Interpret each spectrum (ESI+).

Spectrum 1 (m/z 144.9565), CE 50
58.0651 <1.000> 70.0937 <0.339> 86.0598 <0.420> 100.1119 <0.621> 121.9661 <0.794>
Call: Likely inorganic or metal-containing ion. This scan alone may not settle the call. The spectrum may be mixed. It comes off at 8.3 min.

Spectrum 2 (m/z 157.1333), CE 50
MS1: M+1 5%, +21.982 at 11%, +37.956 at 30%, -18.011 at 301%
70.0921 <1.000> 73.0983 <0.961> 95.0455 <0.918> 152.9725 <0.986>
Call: Composition C8H17N2O+; not identified further. This scan alone may not settle the call. Much of the strong signal is not assigned to this ion. It comes off at 8.3 min.

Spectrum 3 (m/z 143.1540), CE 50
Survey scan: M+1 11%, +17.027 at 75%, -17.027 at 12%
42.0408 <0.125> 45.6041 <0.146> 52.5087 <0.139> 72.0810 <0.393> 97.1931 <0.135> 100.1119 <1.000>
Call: Ion C8H19N2+, likely [M+H]+ of C8H18N2; structure open. It comes off at 8.3 min.
Peak assignments: 72.0810 C4H10N+ (loss of C4H9N) | 100.1119 C6H14N+ (loss of C2H5N)

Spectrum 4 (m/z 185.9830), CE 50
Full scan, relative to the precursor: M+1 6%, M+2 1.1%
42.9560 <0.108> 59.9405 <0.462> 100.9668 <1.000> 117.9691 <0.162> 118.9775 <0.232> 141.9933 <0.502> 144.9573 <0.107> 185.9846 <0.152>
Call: Likely inorganic or metal-containing ion. It comes off at 8.3 min.

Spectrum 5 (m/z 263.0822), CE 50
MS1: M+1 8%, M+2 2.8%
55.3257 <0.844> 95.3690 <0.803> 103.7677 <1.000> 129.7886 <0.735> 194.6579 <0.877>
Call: Ion formula probably C8H20KN2O3S+. This ion alone may not settle the call. Much of the strong signal is not assigned to this ion. It comes off at 8.3 min.

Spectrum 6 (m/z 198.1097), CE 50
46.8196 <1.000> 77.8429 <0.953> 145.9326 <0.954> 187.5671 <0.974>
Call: Composition C8H17NNaO3+; not identified further. This ion alone may not settle the call. Much of the strong signal is not assigned to this ion. The spectrum may be mixed. It comes off at 8.3 min.

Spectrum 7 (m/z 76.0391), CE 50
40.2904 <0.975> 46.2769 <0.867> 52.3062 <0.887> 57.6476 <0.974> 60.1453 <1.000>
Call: Ion formula probably C2H6NO2+. This scan alone may not settle the call. Much of the strong signal is not assigned to this ion. It comes off at 8.2 min.

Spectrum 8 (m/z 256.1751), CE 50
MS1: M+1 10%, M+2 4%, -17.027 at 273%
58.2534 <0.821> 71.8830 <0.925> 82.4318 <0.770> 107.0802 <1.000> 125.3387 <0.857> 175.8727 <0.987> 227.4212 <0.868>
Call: Ion formula probably C10H26NO6+. This ion alone may not settle the call. Much of the strong signal is not assigned to this ion. It comes off at 8.3 min.

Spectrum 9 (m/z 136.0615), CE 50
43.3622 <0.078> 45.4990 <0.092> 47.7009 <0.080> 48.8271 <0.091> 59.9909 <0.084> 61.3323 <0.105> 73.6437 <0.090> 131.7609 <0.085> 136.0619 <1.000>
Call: Composition C5H6N5+; not identified further. This scan alone may not settle the call. It comes off at 8.3 min.

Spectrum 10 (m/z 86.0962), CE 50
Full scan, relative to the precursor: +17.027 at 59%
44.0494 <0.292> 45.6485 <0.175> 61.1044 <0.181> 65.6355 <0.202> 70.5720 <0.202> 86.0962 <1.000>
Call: Composition C5H12N+; not identified further. This scan alone may not settle the call. It comes off at 8.3 min.

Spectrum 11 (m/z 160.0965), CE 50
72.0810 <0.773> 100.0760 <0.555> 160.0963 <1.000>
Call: Ion C7H14NO3+, likely [M+H]+ of C7H13NO3; structure open. Class: Carboxylic acids and derivatives. The spectrum may be mixed. It comes off at 8.3 min.
Peak assignments: 72.0810 C4H10N+ (loss of C3H4O3) | 100.0760 C5H10NO+ (loss of C2H4O2) | 160.0963 C7H14NO3+ (precursor)

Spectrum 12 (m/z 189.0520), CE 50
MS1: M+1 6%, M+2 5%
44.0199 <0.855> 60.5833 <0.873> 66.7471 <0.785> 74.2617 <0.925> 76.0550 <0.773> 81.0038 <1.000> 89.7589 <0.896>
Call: Composition C6H14KO4+; not identified further. This ion alone may not settle the call. Much of the strong signal is not assigned to this ion. It comes off at 8.3 min.

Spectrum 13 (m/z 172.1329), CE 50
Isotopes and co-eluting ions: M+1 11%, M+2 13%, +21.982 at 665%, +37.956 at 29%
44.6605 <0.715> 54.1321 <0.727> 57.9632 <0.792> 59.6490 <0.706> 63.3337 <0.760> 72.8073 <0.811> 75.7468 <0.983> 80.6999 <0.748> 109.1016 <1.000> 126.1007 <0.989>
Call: Composition C9H18NO2+; not identified further. Much of the strong signal is not assigned to this ion. It comes off at 8.3 min.

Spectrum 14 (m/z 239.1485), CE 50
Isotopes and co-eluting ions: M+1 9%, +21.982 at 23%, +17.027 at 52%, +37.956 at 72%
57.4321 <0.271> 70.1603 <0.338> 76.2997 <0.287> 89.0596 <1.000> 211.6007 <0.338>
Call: Composition C10H23O6+; not identified further. This scan alone may not settle the call. Much of the strong signal is not assigned to this ion. It comes off at 8.3 min.

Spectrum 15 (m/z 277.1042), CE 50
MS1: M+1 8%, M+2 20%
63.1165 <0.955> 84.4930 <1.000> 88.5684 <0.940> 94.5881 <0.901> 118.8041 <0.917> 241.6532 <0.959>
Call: Ion formula probably C10H22KO6+. This ion alone may not settle the call. Much of the strong signal is not assigned to this ion. It comes off at 8.3 min.

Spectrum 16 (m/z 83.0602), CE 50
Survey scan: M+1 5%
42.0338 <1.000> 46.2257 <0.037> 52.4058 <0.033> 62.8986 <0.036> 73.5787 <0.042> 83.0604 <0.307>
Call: Composition C4H7N2+; not identified further. This scan alone may not settle the call. It comes off at 8.3 min.
Peak assignments: 42.0338 C2H4N+ (loss of C2H3N) | 83.0604 C4H7N2+ (precursor)

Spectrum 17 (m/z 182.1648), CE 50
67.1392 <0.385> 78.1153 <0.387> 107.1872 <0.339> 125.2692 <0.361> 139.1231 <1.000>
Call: Composition C10H20N3+; not identified further. This scan alone may not settle the call. Much of the strong signal is not assigned to this ion. The spectrum may be mixed. It comes off at 8.2 min.

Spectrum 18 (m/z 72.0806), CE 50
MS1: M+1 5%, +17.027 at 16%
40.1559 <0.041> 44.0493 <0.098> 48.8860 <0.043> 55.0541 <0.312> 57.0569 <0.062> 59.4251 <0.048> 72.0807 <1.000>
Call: Ion C4H10N+, likely [M+H]+ of C4H9N; structure open. It comes off at 8.3 min.
Peak assignments: 44.0493 C2H6N+ (loss of C2H4) | 55.0541 C4H7+ (loss of NH3) | 72.0807 C4H10N+ (precursor)
Structure candidates, most likely first: Pyrrolidine, C1CCNC1 as [M+H]+ (0.21) | 1-amino-2-methylpropan-2-ol, CC(C)(O)CN as [M+H-H2O]+ (0.05) | other (0.74)

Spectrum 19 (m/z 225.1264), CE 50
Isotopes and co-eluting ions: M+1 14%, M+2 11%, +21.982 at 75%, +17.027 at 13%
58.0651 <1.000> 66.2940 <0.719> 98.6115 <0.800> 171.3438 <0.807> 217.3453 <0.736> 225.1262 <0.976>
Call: Composition C8H21N2O3S+; not identified further. This scan alone may not settle the call. Much of the strong signal is not assigned to this ion. It comes off at 8.3 min.

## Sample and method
Instrument: Thermo Orbitrap Exploris 240
Sample: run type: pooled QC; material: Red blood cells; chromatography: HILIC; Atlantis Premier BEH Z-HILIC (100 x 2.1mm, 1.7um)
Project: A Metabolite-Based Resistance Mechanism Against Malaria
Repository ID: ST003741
